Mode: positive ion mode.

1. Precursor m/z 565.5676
117.0915:2 175.1334:2 281.2950:11[C18H37N2+] 282.2787:74[C18H36NO+] 283.2821:13 284.2858:1 299.3059:14[C18H39N2O+] 300.3089:3 309.3270:15[C20H41N2+] 310.3107:64[C20H40NO+] 311.3137:14 312.3164:2 327.3362:15[C20H43N2O+] 328.3443:3 329.3424:1 547.5551:1 562.3307:1 562.3930:1 563.3721:1 565.5664:100[C36H73N2O2+ precursor]
-> [M+H]+ of C36H72N2O2; probably N-[2-(hexadecanoylamino)ethyl]octadecanamide, CCCCCCCCCCCCCCCCCC(=O)NCCNC(=O)CCCCCCCCCCCCCCC or a near isomer. Likely class: Fatty Acyls. It comes off at 543 s.
Chance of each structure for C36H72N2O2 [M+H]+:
  N-[2-(hexadecanoylamino)ethyl]octadecanamide, CCCCCCCCCCCCCCCCCC(=O)NCCNC(=O)CCCCCCCCCCCCCCC (73%)
  not listed (27%)

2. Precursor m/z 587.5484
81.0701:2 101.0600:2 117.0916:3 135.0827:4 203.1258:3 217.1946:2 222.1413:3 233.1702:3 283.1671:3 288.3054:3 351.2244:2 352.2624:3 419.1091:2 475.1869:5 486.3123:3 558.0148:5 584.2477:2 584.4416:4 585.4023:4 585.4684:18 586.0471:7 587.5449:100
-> Tentative composition C36H72N2NaO2+. This ion alone may not settle the call. It comes off at 544 s.

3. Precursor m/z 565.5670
117.0914:1 175.1331:1 233.1827:1 281.2950:12[C18H37N2+] 282.2794:73[C18H36NO+] 283.2829:15 284.2882:2 299.3066:13[C18H39N2O+] 300.3073:3 309.3276:14[C20H41N2+] 310.3111:69[C20H40NO+] 311.3139:16 312.3159:1 327.3375:14[C20H43N2O+] 328.3386:3 547.5578:1 565.5674:100[C36H73N2O2+ precursor]
-> [M+H]+ of C36H72N2O2; probably N-[2-(hexadecanoylamino)ethyl]octadecanamide, CCCCCCCCCCCCCCCCCC(=O)NCCNC(=O)CCCCCCCCCCCCCCC or a near isomer. Likely class: Fatty Acyls. It comes off at 544 s.
Chance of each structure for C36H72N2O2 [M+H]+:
  N-[2-(hexadecanoylamino)ethyl]octadecanamide, CCCCCCCCCCCCCCCCCC(=O)NCCNC(=O)CCCCCCCCCCCCCCC (73%)
  not listed (27%)

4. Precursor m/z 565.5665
117.0903:1 175.1326:1 281.2951:16[C18H37N2+] 282.2796:75[C18H36NO+] 283.2822:18 284.2909:1 299.2636:1 299.3067:17[C18H39N2O+] 300.3092:4 309.3266:13[C20H41N2+] 310.3110:76[C20H40NO+] 311.3154:20 312.3160:1 327.3377:14[C20H43N2O+] 328.3409:2 548.5621:1 562.3305:1 565.5671:100[C36H73N2O2+ precursor]
-> [M+H]+ of C36H72N2O2; probably N-[2-(hexadecanoylamino)ethyl]octadecanamide, CCCCCCCCCCCCCCCCCC(=O)NCCNC(=O)CCCCCCCCCCCCCCC or a near isomer. Likely class: Fatty Acyls. It comes off at 545 s.
Chance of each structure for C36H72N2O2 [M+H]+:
  N-[2-(hexadecanoylamino)ethyl]octadecanamide, CCCCCCCCCCCCCCCCCC(=O)NCCNC(=O)CCCCCCCCCCCCCCC (73%)
  not listed (27%)

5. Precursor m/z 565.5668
99.0787:1 175.1345:1 281.2949:12[C18H37N2+] 282.2800:69[C18H36NO+] 283.2818:13 284.2825:1 299.3056:13[C18H39N2O+] 300.3095:2 309.3264:13[C20H41N2+] 310.3110:66[C20H40NO+] 311.3136:16 312.3188:2 327.3370:14[C20H43N2O+] 328.3394:4 562.3303:1 565.5673:100[C36H73N2O2+ precursor]
-> [M+H]+ of C36H72N2O2; probably N-[2-(hexadecanoylamino)ethyl]octadecanamide, CCCCCCCCCCCCCCCCCC(=O)NCCNC(=O)CCCCCCCCCCCCCCC or a near isomer. Likely class: Fatty Acyls. It comes off at 546 s.
Chance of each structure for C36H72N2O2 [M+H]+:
  N-[2-(hexadecanoylamino)ethyl]octadecanamide, CCCCCCCCCCCCCCCCCC(=O)NCCNC(=O)CCCCCCCCCCCCCCC (73%)
  not listed (27%)

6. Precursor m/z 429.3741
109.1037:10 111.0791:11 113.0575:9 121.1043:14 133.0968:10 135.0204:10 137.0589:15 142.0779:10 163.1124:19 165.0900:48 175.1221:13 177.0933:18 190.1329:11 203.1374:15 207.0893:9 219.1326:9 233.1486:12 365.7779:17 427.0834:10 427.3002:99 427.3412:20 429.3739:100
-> The ion is C29H49O2+. This scan alone may not settle the call. It comes off at 546 s.

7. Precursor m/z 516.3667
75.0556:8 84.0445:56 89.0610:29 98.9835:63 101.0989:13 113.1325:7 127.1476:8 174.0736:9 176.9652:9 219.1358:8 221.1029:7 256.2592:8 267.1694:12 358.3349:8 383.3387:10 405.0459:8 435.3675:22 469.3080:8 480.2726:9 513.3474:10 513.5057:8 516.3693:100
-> By mass alone: 127.1476 C9H19+, 113.1325 C8H17+, 84.0445 C4H6NO+, 75.0556 C2H7N2O+. It comes off at 546 s.

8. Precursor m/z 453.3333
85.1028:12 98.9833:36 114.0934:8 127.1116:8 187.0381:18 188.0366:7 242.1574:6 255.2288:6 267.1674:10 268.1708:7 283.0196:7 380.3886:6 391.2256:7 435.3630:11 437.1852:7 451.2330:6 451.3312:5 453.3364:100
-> Tentative composition C23H50O6P+. It comes off at 549 s.

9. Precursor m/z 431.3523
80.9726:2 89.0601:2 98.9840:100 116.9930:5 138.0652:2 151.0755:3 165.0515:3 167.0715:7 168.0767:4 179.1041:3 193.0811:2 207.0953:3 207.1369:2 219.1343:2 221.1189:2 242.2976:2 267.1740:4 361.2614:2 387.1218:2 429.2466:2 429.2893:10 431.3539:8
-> Tentative composition C28H47O3+. This scan alone may not settle the call. Some main peaks are unassigned, so the spectrum may be mixed. It comes off at 549 s.

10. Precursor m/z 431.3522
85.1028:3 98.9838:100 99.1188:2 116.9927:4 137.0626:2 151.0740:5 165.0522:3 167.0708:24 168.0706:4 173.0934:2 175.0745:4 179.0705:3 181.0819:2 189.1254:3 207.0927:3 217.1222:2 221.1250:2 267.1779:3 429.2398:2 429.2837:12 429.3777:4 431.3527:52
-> Tentative composition C28H47O3+. This scan alone may not settle the call. Some main peaks are unassigned, so the spectrum may be mixed. It comes off at 550 s.

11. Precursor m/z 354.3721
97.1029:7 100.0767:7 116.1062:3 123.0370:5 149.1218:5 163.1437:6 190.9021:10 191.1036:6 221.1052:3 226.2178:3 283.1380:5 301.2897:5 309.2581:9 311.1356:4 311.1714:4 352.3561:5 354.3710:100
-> Tentative composition C23H48NO+. This scan alone may not settle the call. It comes off at 552 s.

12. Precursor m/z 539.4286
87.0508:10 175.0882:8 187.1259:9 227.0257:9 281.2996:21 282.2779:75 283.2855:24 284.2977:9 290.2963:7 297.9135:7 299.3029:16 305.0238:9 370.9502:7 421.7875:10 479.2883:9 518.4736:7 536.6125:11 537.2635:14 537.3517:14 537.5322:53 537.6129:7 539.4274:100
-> Tentative composition C30H60NaO6+. This ion alone may not settle the call. Some main peaks are unassigned, so the spectrum may be mixed. It comes off at 552 s.

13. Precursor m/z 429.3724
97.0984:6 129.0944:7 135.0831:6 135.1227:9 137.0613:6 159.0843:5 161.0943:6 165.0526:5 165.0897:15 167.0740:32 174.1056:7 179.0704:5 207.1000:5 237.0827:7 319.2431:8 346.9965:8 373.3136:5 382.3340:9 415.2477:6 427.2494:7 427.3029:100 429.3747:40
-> The ion is C29H49O2+. This scan alone may not settle the call. Some main peaks are unassigned, so the spectrum may be mixed. It comes off at 556 s.

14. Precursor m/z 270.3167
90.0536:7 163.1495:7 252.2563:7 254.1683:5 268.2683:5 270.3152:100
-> Tentative composition C18H40N+. It comes off at 557 s.

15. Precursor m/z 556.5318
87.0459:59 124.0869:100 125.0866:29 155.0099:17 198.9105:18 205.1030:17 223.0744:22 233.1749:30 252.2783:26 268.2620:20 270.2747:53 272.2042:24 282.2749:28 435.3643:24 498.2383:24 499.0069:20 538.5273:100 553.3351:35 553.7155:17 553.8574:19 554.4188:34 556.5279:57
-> The ion is C34H70NO4+. This scan alone may not settle the call. Some main peaks are unassigned, so the spectrum may be mixed. It comes off at 558 s.

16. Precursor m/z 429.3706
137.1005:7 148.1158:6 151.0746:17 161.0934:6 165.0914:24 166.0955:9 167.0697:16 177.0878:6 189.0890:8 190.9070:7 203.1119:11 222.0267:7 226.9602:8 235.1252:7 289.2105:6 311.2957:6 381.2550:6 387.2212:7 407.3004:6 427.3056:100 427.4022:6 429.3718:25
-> The ion is C29H49O2+. This scan alone may not settle the call. It comes off at 558 s.

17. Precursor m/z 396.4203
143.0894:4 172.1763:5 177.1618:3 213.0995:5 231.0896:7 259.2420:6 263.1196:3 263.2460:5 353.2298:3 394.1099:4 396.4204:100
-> Tentative composition C26H54NO+. This scan alone may not settle the call. It comes off at 563 s.

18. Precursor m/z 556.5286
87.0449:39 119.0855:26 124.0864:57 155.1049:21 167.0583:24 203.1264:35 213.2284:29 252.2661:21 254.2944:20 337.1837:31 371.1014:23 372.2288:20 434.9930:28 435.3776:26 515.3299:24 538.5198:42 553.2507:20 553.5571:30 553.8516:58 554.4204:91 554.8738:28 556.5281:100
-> Tentative composition C34H70NO4+. Some main peaks are unassigned, so the spectrum may be mixed. It comes off at 563 s.

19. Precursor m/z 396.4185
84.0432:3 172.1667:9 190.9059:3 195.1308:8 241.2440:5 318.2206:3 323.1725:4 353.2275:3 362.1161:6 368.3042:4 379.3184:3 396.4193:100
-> Tentative composition C26H54NO+. This scan alone may not settle the call. It comes off at 564 s.

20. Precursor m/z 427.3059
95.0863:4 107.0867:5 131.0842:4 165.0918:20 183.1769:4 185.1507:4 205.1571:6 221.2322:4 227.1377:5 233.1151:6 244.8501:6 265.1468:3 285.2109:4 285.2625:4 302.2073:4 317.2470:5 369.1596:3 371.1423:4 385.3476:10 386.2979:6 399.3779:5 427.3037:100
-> By mass alone: 165.0918 C10H13O2+, 95.0863 C7H11+. It comes off at 565 s.

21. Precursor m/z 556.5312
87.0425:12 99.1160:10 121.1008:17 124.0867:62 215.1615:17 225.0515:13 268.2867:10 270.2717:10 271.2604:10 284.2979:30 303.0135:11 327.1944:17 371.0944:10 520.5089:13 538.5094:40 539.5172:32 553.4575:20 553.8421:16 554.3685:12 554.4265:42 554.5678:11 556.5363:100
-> Mass differences fit 2 H2O to 520.5089. By mass alone: 121.1008 C9H13+, 99.1160 C7H15+. It comes off at 567 s.

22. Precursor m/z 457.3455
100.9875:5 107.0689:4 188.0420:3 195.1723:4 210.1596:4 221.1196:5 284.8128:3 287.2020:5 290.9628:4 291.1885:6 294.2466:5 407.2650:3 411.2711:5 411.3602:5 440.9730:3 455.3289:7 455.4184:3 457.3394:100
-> Tentative composition C28H45N2O3+. This scan alone may not settle the call. It comes off at 568 s.

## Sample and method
Source: Homo sapiens
Acquired on: maXis
Study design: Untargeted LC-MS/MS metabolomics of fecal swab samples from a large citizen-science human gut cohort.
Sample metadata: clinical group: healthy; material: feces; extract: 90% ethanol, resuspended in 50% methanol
Project: AmericanGut3K dataset
